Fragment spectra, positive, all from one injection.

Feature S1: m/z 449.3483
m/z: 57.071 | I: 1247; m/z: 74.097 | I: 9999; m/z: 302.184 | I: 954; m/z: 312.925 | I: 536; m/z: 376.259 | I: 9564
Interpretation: Small ions: 74.097 C4H12N+. Formula candidates: C25H45N4O3+ (69% of fragment height). RT = 304 s

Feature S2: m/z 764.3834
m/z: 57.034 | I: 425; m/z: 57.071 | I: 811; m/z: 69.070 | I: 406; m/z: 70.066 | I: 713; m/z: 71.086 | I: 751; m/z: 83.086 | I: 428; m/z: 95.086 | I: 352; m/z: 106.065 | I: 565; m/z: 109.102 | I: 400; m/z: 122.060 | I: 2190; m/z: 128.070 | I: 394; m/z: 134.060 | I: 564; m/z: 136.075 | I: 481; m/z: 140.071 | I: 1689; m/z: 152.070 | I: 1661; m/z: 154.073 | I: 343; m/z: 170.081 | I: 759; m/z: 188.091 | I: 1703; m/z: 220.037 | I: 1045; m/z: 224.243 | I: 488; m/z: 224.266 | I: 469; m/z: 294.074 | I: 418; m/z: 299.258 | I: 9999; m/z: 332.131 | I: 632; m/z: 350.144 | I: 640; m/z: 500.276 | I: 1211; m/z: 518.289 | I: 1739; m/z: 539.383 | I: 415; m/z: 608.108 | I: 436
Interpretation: Small ions: 140.071 C7H10NO2+, 122.060 C7H8NO+, 71.086 C5H11+, 70.066 C4H8N+, 57.071 C4H9+. RT = 302 s

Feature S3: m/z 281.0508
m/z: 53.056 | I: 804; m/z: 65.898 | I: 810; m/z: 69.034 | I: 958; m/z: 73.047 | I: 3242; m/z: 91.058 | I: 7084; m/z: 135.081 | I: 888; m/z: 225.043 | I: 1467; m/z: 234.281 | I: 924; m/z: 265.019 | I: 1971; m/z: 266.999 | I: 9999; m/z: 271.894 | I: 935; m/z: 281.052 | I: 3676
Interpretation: Likely siloxane background ion. RT = 299 s

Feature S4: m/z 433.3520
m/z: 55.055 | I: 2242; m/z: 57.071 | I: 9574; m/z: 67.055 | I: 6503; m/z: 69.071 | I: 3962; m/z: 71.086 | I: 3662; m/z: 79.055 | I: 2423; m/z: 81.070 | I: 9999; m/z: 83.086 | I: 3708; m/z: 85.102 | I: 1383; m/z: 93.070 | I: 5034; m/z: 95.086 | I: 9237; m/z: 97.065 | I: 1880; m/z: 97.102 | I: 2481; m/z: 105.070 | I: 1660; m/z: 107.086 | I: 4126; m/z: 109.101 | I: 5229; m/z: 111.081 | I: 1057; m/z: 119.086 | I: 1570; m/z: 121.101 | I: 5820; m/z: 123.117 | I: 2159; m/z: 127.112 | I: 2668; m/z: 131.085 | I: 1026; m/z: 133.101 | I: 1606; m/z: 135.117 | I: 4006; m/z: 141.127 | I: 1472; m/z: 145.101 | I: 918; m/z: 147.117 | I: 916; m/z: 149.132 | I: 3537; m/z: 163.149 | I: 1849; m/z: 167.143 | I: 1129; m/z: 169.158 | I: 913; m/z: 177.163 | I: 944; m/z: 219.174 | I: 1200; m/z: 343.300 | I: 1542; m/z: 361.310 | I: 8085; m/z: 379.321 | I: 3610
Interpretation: Neutral losses: 3 H2O to 379.321. C24H49O6+; most likely C24H48O6 as [M+H]+. No structure assigned. RT = 304 s.
Structure candidates for C24H48O6 [M+H]+, most likely first: CCCCCCCC(O)C(O)CCC(O)C(O)CCCCCCCCCCC(=O)O (in silico) 0.06; Tetrasclerol F, CCCCCCCCCC(O)C(O)CCC(O)C(O)CCCCCCCCC(=O)O 0.04; something else 0.90

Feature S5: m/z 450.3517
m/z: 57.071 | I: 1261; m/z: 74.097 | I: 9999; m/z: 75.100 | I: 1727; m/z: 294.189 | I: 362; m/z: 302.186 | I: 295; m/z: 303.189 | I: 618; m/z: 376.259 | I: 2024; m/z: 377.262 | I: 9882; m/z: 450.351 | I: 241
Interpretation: Small ions: 74.097 C4H12N+, 57.071 C4H9+. Formula candidates: C26H48N3OS+ (60% of fragment height). RT = 298 s

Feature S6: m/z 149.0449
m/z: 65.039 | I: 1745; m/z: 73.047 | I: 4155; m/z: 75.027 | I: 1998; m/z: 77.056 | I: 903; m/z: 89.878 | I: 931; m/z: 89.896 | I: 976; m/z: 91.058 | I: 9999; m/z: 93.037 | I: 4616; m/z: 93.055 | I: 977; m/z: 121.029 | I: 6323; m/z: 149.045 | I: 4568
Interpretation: Small ions: 93.055 C3H9O3+. RT = 295 s

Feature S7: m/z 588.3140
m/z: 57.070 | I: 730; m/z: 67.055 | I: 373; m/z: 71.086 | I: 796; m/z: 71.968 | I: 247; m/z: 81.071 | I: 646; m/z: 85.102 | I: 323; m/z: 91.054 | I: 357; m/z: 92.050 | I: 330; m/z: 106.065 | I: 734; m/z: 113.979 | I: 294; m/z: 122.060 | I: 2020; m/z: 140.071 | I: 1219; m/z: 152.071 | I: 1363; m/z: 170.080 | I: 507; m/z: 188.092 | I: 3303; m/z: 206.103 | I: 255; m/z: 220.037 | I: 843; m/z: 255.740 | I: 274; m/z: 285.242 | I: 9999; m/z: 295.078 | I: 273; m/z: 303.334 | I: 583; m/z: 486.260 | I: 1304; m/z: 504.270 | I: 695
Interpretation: Ion formula probably C25H51NO12P+. RT = 296 s

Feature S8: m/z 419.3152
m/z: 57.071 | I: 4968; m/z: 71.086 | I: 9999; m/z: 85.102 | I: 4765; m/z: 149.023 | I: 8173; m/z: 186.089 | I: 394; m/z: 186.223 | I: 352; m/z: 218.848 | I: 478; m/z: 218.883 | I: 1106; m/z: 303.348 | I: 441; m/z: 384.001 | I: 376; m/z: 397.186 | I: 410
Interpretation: C26H43O4+; most likely C26H42O4 as [M+H]+. No structure assigned. RT = 283 s.
Structure candidates for C26H42O4 [M+H]+, most likely first: Diisononyl phthalate, CC(C)CCCCCCOC(=O)c1ccccc1C(=O)OCCCCCCC(C)C 0.30; Bis(3,5,5-trimethylhexyl) phthalate, CC(CCOC(=O)c1ccccc1C(=O)OCCC(C)CC(C)(C)C)CC(C)(C)C 0.05; bis(2,4-dimethylheptyl) benzene-1,2-dicarboxylate, CCCC(C)CC(C)COC(=O)c1ccccc1C(=O)OCC(C)CC(C)CCC 0.03; something else 0.62

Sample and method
Organisms in the study include: Botrytis cinerea, Bacillus subtilis
Instrument: Q Exactive HF
Preparation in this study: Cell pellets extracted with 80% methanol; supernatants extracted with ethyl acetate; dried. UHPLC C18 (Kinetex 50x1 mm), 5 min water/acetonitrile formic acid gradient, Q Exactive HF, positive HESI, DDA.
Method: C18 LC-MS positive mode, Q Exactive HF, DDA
Data set: Botrytis-Bacillus - Interaction
